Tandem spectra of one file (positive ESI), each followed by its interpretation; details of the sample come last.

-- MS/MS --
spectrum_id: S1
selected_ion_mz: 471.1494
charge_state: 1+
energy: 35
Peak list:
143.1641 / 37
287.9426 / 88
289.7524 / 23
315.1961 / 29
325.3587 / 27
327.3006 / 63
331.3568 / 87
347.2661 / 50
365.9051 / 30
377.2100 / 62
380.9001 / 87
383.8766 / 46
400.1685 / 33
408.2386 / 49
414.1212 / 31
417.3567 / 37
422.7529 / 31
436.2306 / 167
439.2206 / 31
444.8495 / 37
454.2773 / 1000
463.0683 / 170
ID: Tentative composition C21H27O12+. This ion alone may not settle the call. Much of the strong signal is not assigned to this ion. tR 56.4 min.

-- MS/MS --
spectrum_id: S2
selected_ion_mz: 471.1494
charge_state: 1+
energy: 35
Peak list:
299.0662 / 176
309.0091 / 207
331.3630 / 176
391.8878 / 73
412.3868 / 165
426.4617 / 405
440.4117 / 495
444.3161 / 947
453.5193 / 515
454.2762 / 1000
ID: Tentative composition C21H27O12+. This ion alone may not settle the call. Much of the strong signal is not assigned to this ion. tR 56.5 min.

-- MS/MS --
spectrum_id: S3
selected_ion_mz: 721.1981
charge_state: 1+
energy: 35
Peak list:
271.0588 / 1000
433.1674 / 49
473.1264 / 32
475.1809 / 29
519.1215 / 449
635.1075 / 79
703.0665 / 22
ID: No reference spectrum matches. Ranked ion formulas (unconfirmed): C34H33N4O14+ 0.11. tR 56.5 min.

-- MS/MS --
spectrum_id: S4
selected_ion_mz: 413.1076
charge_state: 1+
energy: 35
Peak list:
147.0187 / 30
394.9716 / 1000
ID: Tentative composition C18H21O11+. This ion alone may not settle the call. Much of the strong signal is not assigned to this ion. tR 56.7 min.

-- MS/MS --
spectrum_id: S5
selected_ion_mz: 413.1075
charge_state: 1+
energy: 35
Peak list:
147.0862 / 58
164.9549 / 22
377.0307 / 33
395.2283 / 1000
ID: Tentative composition C18H21O11+. This ion alone may not settle the call. Much of the strong signal is not assigned to this ion. tR 56.7 min.

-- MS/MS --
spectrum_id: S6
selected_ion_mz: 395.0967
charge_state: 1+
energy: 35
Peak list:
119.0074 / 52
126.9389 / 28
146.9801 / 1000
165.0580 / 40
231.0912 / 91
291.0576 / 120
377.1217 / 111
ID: The ion is C18H19O10+. A better scan would help confirm this. Much of the strong signal is not assigned to this ion. tR 56.8 min.

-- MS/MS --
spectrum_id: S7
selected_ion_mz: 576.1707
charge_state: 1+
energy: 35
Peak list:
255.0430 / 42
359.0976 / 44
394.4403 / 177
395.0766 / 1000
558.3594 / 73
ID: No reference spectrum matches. Ranked ion formulas (unconfirmed): C27H30NO13+ 0.70. Top candidate: [M+NH4]+ of C27H26O13. Under C27H30NO13+: fragments: 395.0766 C21H15O8+, 359.0976 C15H19O10+. tR 56.8 min.

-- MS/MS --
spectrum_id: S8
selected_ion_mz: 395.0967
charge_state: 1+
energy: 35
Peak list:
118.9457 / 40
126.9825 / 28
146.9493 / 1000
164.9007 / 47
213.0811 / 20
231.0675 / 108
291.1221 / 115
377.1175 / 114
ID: The ion is C18H19O10+. A better scan would help confirm this. Much of the strong signal is not assigned to this ion. tR 56.8 min.

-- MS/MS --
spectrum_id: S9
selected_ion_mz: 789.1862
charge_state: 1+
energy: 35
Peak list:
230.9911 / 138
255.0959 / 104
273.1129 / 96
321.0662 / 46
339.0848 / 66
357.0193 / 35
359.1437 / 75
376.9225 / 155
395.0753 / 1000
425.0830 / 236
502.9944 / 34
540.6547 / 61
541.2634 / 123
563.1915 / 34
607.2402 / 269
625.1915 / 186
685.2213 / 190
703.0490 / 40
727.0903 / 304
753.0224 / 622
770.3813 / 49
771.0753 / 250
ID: Tentative composition C36H37O20+. Much of the strong signal is not assigned to this ion. tR 56.8 min.

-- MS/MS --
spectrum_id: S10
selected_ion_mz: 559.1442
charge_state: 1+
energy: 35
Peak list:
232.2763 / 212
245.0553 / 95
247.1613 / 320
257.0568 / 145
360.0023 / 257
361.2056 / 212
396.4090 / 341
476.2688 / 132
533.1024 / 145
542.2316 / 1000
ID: Tentative composition C27H27O13+. A better scan would help confirm this. Much of the strong signal is not assigned to this ion. tR 56.9 min.

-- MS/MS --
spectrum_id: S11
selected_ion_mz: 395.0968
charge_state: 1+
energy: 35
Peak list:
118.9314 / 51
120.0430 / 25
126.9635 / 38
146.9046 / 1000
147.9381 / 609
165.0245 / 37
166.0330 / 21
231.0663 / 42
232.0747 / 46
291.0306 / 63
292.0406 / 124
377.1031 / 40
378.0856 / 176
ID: The ion is C18H19O10+. A better scan would help confirm this. Much of the strong signal is not assigned to this ion. tR 56.9 min.

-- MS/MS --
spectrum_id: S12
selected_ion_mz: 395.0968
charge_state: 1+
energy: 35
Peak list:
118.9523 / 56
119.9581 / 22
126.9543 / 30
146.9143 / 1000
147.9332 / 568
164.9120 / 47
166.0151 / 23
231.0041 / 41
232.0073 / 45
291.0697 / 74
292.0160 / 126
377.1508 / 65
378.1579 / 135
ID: The ion is C18H19O10+. A better scan would help confirm this. Much of the strong signal is not assigned to this ion. tR 56.9 min.

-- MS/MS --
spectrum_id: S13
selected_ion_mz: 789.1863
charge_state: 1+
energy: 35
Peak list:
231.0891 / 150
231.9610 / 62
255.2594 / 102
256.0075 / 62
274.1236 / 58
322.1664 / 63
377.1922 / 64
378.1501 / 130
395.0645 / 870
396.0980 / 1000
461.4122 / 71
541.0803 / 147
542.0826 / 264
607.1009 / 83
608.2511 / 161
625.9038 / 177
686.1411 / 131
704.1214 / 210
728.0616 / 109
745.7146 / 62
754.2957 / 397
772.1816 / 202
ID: Tentative composition C36H37O20+. A better scan would help confirm this. tR 56.9 min.

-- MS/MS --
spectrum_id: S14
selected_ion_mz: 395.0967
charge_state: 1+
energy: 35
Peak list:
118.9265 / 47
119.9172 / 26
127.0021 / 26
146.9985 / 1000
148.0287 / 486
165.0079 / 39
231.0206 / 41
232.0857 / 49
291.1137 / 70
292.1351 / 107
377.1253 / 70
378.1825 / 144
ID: The ion is C18H19O10+. A better scan would help confirm this. Much of the strong signal is not assigned to this ion. tR 56.9 min.

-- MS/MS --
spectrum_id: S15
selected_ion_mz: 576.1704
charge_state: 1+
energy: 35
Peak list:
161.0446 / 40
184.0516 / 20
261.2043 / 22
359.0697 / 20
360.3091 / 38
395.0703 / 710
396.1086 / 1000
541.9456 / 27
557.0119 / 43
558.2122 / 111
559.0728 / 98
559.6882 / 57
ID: Tentative composition C27H30NO13+. This ion alone may not settle the call. (p = 0.69). tR 56.9 min.
Annotated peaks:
  161.0446: C6H9O5+
  395.0703: C13H17NO13+•
  396.1086: C21H18NO7+

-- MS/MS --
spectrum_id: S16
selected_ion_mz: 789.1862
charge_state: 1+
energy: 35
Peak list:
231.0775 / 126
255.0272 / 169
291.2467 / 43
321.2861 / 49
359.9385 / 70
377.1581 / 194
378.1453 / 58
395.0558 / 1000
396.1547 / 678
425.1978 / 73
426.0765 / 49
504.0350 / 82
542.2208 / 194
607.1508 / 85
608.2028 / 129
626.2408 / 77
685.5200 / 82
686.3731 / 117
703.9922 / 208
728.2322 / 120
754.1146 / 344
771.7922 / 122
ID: Tentative composition C36H37O20+. A better scan would help confirm this. tR 56.9 min.

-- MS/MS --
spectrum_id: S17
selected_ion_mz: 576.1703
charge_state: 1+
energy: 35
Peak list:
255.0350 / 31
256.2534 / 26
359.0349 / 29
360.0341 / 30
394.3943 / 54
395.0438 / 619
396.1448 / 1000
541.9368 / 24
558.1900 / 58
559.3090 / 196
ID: Tentative composition C27H30NO13+. This ion alone may not settle the call. (p = 0.69). tR 56.9 min.
Annotated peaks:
  396.1448: C22H22NO6+

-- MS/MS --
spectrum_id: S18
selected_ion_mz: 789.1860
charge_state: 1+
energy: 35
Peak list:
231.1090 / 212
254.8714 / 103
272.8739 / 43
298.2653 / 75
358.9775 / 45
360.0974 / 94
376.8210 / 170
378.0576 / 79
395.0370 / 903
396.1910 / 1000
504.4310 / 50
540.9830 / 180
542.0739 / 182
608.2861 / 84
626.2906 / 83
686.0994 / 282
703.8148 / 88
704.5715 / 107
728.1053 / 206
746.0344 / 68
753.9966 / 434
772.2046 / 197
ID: Tentative composition C36H37O20+. A better scan would help confirm this. tR 57.0 min.

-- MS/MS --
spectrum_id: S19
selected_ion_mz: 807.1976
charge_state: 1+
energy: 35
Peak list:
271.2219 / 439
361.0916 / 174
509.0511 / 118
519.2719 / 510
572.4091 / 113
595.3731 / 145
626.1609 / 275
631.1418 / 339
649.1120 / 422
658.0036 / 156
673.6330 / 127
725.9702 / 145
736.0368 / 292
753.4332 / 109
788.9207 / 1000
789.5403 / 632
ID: Tentative composition C36H39O21+. This ion alone may not settle the call. Much of the strong signal is not assigned to this ion. tR 57.0 min.

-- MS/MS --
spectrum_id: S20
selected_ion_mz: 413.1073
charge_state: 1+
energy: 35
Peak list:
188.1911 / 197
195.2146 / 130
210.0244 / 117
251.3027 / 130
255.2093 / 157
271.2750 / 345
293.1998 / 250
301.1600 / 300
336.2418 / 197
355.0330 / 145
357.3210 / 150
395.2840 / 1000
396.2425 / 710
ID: The ion is C18H21O11+. This ion alone may not settle the call. Much of the strong signal is not assigned to this ion. tR 57.0 min.

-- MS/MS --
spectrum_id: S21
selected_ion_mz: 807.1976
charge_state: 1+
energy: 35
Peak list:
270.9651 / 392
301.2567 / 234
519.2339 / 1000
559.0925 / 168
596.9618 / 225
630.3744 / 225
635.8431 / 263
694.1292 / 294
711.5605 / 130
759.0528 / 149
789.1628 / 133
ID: Tentative composition C36H39O21+. This ion alone may not settle the call. Much of the strong signal is not assigned to this ion. tR 57.0 min.

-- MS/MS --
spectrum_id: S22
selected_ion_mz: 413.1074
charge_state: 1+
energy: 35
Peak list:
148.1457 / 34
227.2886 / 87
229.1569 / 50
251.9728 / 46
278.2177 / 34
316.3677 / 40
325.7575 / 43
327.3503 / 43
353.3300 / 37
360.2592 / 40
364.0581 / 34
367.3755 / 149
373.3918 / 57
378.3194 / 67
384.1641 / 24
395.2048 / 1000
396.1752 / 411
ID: The ion is C18H21O11+. This ion alone may not settle the call. Much of the strong signal is not assigned to this ion. tR 57.0 min.

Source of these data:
Listed for the study as a whole: Petroselinum crispum, blank sample
MS platform: LTQ-FT (Thermo Fisher Scientific)
This injection: organism: Petroselinum crispum; treatment: greenhouse grown, 34S labeled; cultivar: Paramount; tissue: shoot
Data set: LC-MS analysis of parsley
Accession: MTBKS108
